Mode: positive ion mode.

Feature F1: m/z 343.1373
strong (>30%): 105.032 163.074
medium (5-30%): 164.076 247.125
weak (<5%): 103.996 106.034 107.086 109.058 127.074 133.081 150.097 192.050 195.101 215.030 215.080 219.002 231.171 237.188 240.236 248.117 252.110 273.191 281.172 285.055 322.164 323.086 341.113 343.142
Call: Tentative composition C16H23O8+. This ion alone may not settle the call. Retention time: 5.3 min.
Fragment ions: 105.032 = C7H5O+; 163.074 = C10H11O2+

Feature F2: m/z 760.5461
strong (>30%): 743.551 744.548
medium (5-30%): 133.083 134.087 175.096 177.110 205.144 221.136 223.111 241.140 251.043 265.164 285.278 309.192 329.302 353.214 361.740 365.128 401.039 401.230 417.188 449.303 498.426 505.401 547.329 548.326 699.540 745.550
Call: Tentative composition C37H78NO14+. Retention time: 7.2 min.

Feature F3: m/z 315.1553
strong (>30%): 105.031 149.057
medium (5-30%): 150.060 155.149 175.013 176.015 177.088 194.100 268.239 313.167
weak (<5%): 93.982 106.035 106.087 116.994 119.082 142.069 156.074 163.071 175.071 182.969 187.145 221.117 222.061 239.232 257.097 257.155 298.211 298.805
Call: Tentative composition C17H24NaO4+. Retention time: 5.9 min.
Fragment ions: 175.071 = C9H12NaO2+; 177.088 = C9H14NaO2+; 221.117 = C13H17O3+ loss of C4H7NaO; 257.155 = C17H21O2+ loss of H3NaO2
Chance of each structure for C17H24O4 [M+Na]+: 2-octanoyloxyethyl benzoate, CCCCCCCC(=O)OCCOC(=O)c1ccccc1 0.18; 2-(2-ethylhexanoyloxy)ethyl benzoate, CCCCC(CC)C(=O)OCCOC(=O)c1ccccc1 0.05; other 0.77

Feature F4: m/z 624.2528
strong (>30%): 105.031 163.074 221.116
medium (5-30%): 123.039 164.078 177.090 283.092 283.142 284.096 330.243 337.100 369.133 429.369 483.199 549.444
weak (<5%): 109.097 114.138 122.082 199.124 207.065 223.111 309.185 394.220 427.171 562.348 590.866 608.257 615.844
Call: Tentative composition C26H42NO16+. This scan alone may not settle the call. Retention time: 7.0 min.
Fragment ions: 105.031 = C7H5O+; 122.082 = C4H12NO3+; 163.074 = C10H11O2+; 177.090 = C11H13O2+; 207.065 = C11H11O4+; 221.116 = C13H17O3+; 223.111 = C16H15O+; 283.092 = C17H15O4+; 330.243 = C21H32NO2+; 369.133 = C14H25O11+; 394.220 = C21H32NO6+; 427.171 = C24H27O7+; 483.199 = C20H35O13+

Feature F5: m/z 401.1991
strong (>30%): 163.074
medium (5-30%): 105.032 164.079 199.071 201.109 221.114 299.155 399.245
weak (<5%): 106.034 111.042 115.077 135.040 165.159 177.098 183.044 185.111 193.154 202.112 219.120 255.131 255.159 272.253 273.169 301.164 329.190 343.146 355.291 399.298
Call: Likely formula C23H28O6 ([M+H]+, ion C23H29O6+). Retention time: 6.1 min.
Fragment ions: 105.032 = C7H5O+; 111.042 = C6H7O2+; 163.074 = C10H11O2+; 201.109 = C10H17O4+; 221.114 = C13H17O3+; 255.159 = C14H23O4+
Chance of each structure for C23H28O6 [M+H]+: 2-[2-(2-benzoyloxypropoxy)propoxy]propyl benzoate, CC(COC(=O)c1ccccc1)OCC(C)OCC(C)OC(=O)c1ccccc1 0.48; 3-[3-(3-benzoyloxypropoxy)propoxy]propyl benzoate, O=C(OCCCOCCCOCCCOC(=O)c1ccccc1)c1ccccc1 0.16; other 0.36

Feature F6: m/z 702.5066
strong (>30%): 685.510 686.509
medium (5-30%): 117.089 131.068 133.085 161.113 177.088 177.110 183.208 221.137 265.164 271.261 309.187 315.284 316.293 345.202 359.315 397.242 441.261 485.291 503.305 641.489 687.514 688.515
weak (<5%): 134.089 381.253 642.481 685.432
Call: Tentative composition C38H73NO8P+. The call may need more than this one scan. Retention time: 6.7 min.

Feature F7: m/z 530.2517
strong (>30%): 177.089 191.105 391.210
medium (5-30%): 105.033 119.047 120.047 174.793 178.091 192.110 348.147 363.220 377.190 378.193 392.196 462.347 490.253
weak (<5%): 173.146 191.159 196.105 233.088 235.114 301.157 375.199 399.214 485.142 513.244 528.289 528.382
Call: Tentative composition C32H36NO6+. Retention time: 7.0 min.
Fragment ions: 105.033 = C7H5O+; 119.047 = C8H7O+; 177.089 = C11H13O2+; 191.105 = C12H15O2+; 235.114 = C10H19O6+; 301.157 = C22H21O+; 378.193 = C20H28NO6+; 391.210 = C22H31O6+; 399.214 = C24H31O5+

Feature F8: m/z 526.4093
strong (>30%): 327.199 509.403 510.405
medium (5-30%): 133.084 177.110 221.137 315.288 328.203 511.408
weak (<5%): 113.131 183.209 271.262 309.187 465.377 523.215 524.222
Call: Tentative composition C30H56NO6+. This ion alone may not settle the call. Retention time: 6.8 min.
Fragment ions: 183.209 = C13H27+; 271.262 = C17H35O2+; 315.288 = C19H39O3+

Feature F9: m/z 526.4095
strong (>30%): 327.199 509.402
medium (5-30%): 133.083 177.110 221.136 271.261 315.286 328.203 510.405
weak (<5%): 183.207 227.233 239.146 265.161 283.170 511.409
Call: Tentative composition C30H56NO6+. This ion alone may not settle the call. Retention time: 6.7 min.
Fragment ions: 271.261 = C17H35O2+; 315.286 = C19H39O3+

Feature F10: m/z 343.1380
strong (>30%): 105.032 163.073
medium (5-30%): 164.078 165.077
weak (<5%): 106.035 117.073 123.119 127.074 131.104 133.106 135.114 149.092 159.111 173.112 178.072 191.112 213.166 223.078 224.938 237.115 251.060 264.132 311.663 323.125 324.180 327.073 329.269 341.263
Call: Tentative composition C16H23O8+. Retention time: 5.6 min.
Fragment ions: 105.032 = C7H5O+; 127.074 = C7H11O2+; 163.073 = C10H11O2+; 223.078 = C8H15O7+
Chance of each structure for C16H22O8 [M+H]+: O=C(OCCCOC1OC(CO)C(O)C(O)C1O)c1ccccc1 (in silico) 0.10; other 0.90

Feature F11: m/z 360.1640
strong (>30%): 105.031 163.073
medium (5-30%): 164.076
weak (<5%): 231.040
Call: Likely formula C16H22O8 ([M+NH4]+, ion C16H26NO8+). This scan alone may not settle the call. Retention time: 0.8 min.
Fragment ions: 105.031 = C7H5O+; 163.073 = C10H11O2+

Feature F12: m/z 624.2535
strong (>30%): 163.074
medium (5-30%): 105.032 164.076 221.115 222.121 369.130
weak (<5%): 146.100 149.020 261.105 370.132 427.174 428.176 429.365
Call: Tentative composition C26H42NO16+. This scan alone may not settle the call. Retention time: 7.0 min.
Fragment ions: 105.032 = C7H5O+; 163.074 = C10H11O2+; 221.115 = C13H17O3+

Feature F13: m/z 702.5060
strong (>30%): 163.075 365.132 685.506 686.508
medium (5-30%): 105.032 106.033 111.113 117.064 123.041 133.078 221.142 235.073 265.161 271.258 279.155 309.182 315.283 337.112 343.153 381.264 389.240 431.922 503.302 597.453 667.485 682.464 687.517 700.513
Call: Tentative composition C38H73NO8P+. The call may need more than this one scan. Retention time: 6.5 min.
Fragment ions: 105.032 = C7H5O+; 163.075 = C10H11O2+; 279.155 = C16H23O4+; 389.240 = C20H38O5P+; 597.453 = C38H61O5+

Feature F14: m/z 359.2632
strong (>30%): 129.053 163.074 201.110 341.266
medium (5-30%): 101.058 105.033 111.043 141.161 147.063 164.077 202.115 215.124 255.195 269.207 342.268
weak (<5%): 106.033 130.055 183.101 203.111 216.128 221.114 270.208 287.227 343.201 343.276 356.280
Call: Likely magnesium adduct ion: MgC17H36N4ONa+. Retention time: 6.6 min.

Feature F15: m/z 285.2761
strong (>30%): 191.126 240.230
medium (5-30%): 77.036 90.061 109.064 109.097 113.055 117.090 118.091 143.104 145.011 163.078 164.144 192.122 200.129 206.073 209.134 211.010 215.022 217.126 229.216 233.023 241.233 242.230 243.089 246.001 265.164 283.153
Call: Tentative composition C18H37O2+. This scan alone may not settle the call. Retention time: 4.6 min.

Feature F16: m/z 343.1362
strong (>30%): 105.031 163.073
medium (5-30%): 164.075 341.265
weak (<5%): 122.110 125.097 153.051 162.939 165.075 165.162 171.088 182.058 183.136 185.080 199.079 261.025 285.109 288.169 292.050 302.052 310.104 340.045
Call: Tentative composition C16H23O8+. Retention time: 2.2 min.
Fragment ions: 105.031 = C7H5O+; 163.073 = C10H11O2+
Chance of each structure for C16H22O8 [M+H]+: O=C(OCCCOC1OC(CO)C(O)C(O)C1O)c1ccccc1 (in silico) 0.10; other 0.90

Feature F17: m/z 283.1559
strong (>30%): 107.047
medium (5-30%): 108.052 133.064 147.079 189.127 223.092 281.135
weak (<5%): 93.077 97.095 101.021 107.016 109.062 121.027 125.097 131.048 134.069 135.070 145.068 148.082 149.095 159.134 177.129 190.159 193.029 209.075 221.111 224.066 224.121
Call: Tentative composition C15H23O5+. Retention time: 3.5 min.
Fragment ions: 107.047 = C7H7O+; 121.027 = C7H5O2+; 125.097 = C8H13O+; 131.048 = C9H7O+; 133.064 = C9H9O+; 147.079 = C10H11O+; 189.127 = C13H17O+ loss of C2H6O4

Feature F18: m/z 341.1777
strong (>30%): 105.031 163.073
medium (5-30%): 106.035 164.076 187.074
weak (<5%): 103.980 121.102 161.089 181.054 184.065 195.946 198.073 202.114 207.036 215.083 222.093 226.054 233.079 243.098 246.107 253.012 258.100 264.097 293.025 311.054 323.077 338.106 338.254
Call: Tentative composition C21H25O4+. This scan alone may not settle the call. Retention time: 4.0 min.
Fragment ions: 105.031 = C7H5O+; 163.073 = C10H11O2+; 187.074 = C12H11O2+

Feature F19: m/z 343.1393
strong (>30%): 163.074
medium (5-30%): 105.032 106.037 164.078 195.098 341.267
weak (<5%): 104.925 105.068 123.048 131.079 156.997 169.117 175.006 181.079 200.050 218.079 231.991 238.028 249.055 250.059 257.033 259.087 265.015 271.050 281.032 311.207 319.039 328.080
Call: Tentative composition C16H23O8+. This ion alone may not settle the call. Retention time: 2.3 min.
Fragment ions: 105.032 = C7H5O+; 163.074 = C10H11O2+; 195.098 = C11H15O3+

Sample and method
Organism: Homo sapiens
Instrument: maXis
Run details: material: skin swab
Title: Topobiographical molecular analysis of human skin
